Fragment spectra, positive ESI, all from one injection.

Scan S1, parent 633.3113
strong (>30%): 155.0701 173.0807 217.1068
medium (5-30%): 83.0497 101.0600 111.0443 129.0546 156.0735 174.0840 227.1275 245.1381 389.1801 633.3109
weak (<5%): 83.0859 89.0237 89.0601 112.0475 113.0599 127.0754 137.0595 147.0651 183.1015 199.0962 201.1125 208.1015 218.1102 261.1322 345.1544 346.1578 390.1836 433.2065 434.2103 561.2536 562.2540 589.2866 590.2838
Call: Best ion formula, uncertain: C30H49O14+. Observed at 5.4 min.

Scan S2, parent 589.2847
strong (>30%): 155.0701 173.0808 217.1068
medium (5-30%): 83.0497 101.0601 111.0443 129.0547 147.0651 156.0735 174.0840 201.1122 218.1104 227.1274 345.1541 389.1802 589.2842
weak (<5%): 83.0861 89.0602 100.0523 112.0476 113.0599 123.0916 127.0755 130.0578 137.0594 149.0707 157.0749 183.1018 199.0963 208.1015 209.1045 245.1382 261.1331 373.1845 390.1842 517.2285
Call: Best ion formula, uncertain: C28H45O13+. Observed at 5.4 min.

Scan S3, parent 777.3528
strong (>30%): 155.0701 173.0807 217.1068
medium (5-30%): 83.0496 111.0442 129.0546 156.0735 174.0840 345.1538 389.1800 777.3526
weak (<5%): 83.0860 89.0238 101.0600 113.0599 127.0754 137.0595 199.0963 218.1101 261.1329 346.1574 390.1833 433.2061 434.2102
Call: Likely formula C18H28O9 ([2M+H]+, ion C36H57O18+). This ion alone may not settle the call. Observed at 5.5 min.

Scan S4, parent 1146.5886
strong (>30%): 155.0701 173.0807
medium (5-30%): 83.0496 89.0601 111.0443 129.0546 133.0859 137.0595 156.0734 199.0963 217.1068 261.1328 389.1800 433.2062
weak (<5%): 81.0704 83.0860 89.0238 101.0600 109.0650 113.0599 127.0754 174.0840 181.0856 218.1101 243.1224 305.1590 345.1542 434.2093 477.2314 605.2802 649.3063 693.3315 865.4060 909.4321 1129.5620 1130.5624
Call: Likely formula C26H44O13 ([2M+NH4]+, ion C52H92NO26+). This ion alone may not settle the call. Observed at 5.5 min.

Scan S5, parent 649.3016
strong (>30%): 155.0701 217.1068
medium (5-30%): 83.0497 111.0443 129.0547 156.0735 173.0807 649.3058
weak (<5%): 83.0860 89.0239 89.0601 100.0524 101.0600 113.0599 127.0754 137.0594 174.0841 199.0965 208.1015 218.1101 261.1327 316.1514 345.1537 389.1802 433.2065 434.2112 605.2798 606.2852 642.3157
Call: Best ion formula, uncertain: C30H49O15+. Observed at 5.5 min.
Structure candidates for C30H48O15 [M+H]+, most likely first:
- O=C1CCCCC(=O)OCCOCCOC(=O)CCCCC(=O)OCCOCCOC(=O)CCCCC(=O)OCCOCCO1 (in silico): 0.22
- something else: 0.78

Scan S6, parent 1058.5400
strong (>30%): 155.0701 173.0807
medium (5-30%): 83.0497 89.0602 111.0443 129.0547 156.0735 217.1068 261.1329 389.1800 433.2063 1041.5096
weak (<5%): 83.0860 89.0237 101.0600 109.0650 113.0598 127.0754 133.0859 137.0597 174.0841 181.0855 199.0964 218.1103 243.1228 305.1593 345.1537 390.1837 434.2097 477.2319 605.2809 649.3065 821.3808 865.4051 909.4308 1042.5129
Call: Best ion formula, uncertain: C48H84NO24+. Observed at 5.5 min.

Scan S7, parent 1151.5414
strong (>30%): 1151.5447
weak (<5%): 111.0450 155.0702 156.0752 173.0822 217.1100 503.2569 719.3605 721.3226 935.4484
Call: Best ion formula, uncertain: C52H88NaO26+. This ion alone may not settle the call. Observed at 5.5 min.

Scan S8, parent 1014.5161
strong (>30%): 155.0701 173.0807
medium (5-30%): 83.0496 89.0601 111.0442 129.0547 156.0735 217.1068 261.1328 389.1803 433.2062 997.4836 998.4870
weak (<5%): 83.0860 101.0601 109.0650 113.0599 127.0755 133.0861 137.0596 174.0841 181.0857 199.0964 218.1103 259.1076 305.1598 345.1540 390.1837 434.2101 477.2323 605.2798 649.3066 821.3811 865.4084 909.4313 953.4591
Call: Mass differences fit NH3 to 997.4836. Low-mass fragments fit 89.0601 C4H9O2+. Observed at 5.5 min.

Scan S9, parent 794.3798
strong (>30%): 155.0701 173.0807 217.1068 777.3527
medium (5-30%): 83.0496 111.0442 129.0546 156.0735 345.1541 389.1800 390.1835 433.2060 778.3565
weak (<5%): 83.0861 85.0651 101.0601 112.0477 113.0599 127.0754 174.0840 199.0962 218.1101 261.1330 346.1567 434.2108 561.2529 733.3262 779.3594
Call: Mass differences fit NH3 to 777.3527. Best ion formula, uncertain: C36H60NO18+. Observed at 5.5 min.

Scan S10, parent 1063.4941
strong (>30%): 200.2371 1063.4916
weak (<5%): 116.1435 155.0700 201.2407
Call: Best ion formula, uncertain: C48H80NaO24+. This ion alone may not settle the call. Some main peaks are unassigned, so the spectrum may be mixed. Observed at 5.5 min.

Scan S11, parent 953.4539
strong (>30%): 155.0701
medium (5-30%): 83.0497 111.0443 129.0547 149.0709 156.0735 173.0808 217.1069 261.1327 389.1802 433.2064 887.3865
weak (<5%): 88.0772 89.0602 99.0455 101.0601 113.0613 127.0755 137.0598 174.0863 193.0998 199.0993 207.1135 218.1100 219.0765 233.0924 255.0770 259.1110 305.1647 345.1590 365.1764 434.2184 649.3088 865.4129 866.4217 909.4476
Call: Best ion formula, uncertain: C44H73O22+. This ion alone may not settle the call. Observed at 5.5 min.

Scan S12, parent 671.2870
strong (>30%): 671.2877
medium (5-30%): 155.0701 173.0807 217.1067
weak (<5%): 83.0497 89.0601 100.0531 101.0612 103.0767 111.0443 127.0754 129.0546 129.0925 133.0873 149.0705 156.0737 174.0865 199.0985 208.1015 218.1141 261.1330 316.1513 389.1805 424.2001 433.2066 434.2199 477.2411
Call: Likely formula C30H48O15 ([M+Na]+, ion C30H48NaO15+). Likely class: Carboxylic acids and derivatives. This ion alone may not settle the call. Observed at 5.5 min.

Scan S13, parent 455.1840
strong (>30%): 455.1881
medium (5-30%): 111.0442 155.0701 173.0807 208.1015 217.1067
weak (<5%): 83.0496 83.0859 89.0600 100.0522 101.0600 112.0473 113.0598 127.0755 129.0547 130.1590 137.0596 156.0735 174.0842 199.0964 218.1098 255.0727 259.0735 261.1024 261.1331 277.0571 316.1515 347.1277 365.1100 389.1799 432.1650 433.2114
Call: [2M+Na]+ of C10H16O5; best candidate, uncertain: Lactone G (AA-DEG), O=C1CCCCC(=O)OCCOCCO1. This ion alone may not settle the call. Observed at 5.5 min.

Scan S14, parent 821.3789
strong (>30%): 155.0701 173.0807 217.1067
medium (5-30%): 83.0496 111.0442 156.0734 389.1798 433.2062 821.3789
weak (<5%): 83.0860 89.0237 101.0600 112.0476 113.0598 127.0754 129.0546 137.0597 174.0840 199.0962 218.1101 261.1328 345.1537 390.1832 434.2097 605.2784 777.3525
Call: Best ion formula, uncertain: C38H61O19+. Observed at 5.6 min.
Structure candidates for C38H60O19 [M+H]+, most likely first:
- O=C1CCCCC(=O)OCCOCCOC(=O)CCCCC(=O)OCCOC(=O)CCCCC(=O)OCCOCCOC(=O)CCCCC(=O)OCCOCCO1 (in silico): 0.18
- something else: 0.82

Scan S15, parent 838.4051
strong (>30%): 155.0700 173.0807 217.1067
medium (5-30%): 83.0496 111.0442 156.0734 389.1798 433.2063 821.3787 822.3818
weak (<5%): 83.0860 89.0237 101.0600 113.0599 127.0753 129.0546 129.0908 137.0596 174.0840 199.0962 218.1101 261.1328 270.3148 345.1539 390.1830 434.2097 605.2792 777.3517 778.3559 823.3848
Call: Mass differences fit NH3 to 821.3787. Likely formula C38H60O19 ([M+NH4]+, ion C38H64NO19+). Observed at 5.6 min.

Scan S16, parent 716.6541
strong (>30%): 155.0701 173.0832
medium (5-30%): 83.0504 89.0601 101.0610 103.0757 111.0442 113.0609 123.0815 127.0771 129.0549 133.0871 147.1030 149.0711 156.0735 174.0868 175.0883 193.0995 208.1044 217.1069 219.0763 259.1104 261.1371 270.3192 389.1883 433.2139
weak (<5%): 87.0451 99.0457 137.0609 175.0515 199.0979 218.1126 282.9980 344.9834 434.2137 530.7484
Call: Best ion formula, uncertain: C46H86NO4+. The call may need more than this one scan. Observed at 5.6 min.

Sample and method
Species: Homo sapiens
Instrument: Q Exactive
Preparation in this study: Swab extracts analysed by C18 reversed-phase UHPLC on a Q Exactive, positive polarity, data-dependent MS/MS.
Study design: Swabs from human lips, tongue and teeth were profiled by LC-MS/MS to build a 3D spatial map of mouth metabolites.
Material: mouth swab
Method: C18 RP-UHPLC, Q Exactive, positive mode
Data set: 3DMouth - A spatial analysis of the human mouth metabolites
